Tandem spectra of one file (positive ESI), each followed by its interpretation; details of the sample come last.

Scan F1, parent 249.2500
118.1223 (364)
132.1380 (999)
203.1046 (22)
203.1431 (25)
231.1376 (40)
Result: No confident formula. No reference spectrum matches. Eluted at 31.0 min.

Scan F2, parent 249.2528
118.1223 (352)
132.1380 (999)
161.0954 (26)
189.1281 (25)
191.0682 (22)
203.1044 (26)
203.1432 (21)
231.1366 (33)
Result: Small ions: 132.1380 C7H18NO+, 118.1223 C6H16NO+. No confident formula. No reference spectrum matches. Eluted at 31.2 min.

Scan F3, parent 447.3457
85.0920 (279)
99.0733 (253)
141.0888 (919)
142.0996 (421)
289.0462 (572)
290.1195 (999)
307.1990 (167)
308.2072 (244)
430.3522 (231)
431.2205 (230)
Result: Ion formula probably C28H47O4+. A better scan would help confirm this. Much of the strong signal is not assigned to this ion. Eluted at 31.8 min.

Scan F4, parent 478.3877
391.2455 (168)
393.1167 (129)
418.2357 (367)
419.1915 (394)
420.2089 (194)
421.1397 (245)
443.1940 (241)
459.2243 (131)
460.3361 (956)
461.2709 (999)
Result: Ion formula probably C29H52NO4+. A better scan would help confirm this. Eluted at 32.4 min.

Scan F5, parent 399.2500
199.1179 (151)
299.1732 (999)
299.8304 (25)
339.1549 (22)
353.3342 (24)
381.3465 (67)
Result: Composition C18H40O7P+; not identified further. A better scan would help confirm this. Much of the strong signal is not assigned to this ion. Eluted at 30.9 min.

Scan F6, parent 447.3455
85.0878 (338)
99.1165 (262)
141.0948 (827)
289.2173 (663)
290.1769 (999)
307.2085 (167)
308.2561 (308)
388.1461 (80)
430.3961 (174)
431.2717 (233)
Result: Ion formula probably C28H47O4+. A better scan would help confirm this. Much of the strong signal is not assigned to this ion. Eluted at 32.5 min.

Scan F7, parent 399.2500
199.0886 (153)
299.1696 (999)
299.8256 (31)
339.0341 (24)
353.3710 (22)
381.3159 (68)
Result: Composition C18H40O7P+; not identified further. A better scan would help confirm this. Much of the strong signal is not assigned to this ion. Eluted at 31.9 min.

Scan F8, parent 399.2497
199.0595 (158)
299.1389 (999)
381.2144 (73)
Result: Composition C18H40O7P+; not identified further. A better scan would help confirm this. Much of the strong signal is not assigned to this ion. Eluted at 32.1 min.

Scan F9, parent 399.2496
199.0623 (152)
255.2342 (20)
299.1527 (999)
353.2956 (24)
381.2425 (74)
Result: Composition C18H40O7P+; not identified further. A better scan would help confirm this. Much of the strong signal is not assigned to this ion. Eluted at 32.6 min.

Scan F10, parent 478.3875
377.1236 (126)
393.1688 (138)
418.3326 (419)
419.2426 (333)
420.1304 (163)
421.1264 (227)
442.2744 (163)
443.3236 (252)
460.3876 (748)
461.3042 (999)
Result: Ion formula probably C29H52NO4+. A better scan would help confirm this. Eluted at 31.6 min.

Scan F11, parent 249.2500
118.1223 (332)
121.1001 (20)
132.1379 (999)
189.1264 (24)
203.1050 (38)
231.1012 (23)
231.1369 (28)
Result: No confident formula. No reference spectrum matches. Eluted at 31.7 min.

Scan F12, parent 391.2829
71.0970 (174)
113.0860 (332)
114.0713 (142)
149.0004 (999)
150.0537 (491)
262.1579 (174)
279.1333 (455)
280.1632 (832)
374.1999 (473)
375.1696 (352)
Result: Composition C24H39O4+; not identified further. A better scan would help confirm this. Much of the strong signal is not assigned to this ion. Eluted at 32.2 min.

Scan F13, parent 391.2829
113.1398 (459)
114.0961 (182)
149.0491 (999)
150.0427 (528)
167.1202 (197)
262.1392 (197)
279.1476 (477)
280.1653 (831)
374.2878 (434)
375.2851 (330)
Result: Ion formula probably C24H39O4+. Much of the strong signal is not assigned to this ion. Eluted at 31.1 min.

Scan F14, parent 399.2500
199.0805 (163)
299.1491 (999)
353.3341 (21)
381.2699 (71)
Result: Composition C18H40O7P+; not identified further. A better scan would help confirm this. Much of the strong signal is not assigned to this ion. Eluted at 31.6 min.

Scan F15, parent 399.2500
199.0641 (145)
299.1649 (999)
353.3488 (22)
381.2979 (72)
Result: Composition C18H40O7P+; not identified further. A better scan would help confirm this. Much of the strong signal is not assigned to this ion. Eluted at 32.3 min.

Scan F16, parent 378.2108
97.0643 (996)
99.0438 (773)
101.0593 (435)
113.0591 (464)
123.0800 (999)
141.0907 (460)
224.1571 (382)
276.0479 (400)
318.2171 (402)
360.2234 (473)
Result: Ion formula probably C17H32NO8+. (p = 0.56). Eluted at 31.7 min.
Candidates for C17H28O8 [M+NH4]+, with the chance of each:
CC(=O)OCC1OC(OCCCCC(=O)O)C(C)C(C)C1OC(C)=O, p=0.13
CC(=O)OCC1OC(OCCCCC(=O)O)C(OC(C)=O)C(C)C1C, p=0.05
COC1OC(COC(=O)CCCCC(=O)O)C(C)C(C)C1OC(C)=O, p=0.03
something else, p=0.79
Peak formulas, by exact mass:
97.0643 C6H9O+
99.0438 C5H7O2+
101.0593 C5H9O2+
113.0591 C6H9O2+
123.0800 C8H11O+
141.0907 C8H13O2+

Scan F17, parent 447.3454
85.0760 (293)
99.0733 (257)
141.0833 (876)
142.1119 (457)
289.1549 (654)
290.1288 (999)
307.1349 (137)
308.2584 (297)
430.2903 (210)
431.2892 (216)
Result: Ion formula probably C28H47O4+. A better scan would help confirm this. Much of the strong signal is not assigned to this ion. Eluted at 32.2 min.

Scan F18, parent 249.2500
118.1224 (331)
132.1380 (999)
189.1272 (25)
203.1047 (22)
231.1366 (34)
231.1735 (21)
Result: No confident formula. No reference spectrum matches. Eluted at 31.8 min.

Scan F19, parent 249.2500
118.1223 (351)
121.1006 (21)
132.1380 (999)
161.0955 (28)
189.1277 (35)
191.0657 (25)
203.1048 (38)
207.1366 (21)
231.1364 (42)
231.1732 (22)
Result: No confident formula. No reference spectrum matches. Eluted at 32.2 min.

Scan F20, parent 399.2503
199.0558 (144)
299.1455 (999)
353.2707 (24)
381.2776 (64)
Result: Composition C18H40O7P+; not identified further. A better scan would help confirm this. Much of the strong signal is not assigned to this ion. Eluted at 32.4 min.

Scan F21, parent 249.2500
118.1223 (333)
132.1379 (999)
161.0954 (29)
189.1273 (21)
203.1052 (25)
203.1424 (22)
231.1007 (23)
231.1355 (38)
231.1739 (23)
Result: No confident formula. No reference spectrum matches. Eluted at 32.3 min.

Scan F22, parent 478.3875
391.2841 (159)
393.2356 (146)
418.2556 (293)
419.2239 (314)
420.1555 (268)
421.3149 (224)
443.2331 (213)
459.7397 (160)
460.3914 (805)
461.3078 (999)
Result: Ion formula probably C29H52NO4+. Eluted at 32.2 min.

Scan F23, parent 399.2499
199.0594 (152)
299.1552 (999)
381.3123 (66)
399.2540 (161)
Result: Composition C18H40O7P+; not identified further. A better scan would help confirm this. Much of the strong signal is not assigned to this ion. Eluted at 31.1 min.

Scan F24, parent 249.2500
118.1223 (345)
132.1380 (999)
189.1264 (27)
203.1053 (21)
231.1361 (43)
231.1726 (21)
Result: No confident formula. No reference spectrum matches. Eluted at 31.5 min.

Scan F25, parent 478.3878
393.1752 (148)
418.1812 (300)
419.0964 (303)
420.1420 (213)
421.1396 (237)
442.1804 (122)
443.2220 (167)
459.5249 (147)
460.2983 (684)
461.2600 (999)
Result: Ion formula probably C29H52NO4+. Eluted at 31.1 min.

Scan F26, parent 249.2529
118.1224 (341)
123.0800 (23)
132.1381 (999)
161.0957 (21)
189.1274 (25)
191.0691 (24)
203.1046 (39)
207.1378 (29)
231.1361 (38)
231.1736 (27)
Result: Small ions: 132.1381 C7H18NO+, 118.1224 C6H16NO+. No confident formula. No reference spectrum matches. Eluted at 32.0 min.

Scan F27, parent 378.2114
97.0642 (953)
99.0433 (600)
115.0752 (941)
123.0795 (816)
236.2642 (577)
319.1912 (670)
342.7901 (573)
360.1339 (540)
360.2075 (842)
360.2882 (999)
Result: Ion formula probably C17H32NO8+. This spectrum alone may not be enough to confirm it. Eluted at 31.2 min.

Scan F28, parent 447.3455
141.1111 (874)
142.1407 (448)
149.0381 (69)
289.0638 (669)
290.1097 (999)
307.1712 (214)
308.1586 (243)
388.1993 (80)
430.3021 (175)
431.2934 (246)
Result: Ion formula probably C28H47O4+. A better scan would help confirm this. Much of the strong signal is not assigned to this ion. Eluted at 31.2 min.

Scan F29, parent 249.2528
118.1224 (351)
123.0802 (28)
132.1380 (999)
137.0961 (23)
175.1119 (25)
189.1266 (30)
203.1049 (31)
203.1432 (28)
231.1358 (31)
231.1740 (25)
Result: Small ions: 132.1380 C7H18NO+, 118.1224 C6H16NO+. No confident formula. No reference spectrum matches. Eluted at 31.4 min.

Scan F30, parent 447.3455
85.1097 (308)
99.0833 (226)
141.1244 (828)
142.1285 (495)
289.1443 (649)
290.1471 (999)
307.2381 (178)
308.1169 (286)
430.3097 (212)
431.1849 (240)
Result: Ion formula probably C28H47O4+. A better scan would help confirm this. Much of the strong signal is not assigned to this ion. Eluted at 31.7 min.

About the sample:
Source: Homo sapiens
Acquired on: LTQ Velos ETD
Sample: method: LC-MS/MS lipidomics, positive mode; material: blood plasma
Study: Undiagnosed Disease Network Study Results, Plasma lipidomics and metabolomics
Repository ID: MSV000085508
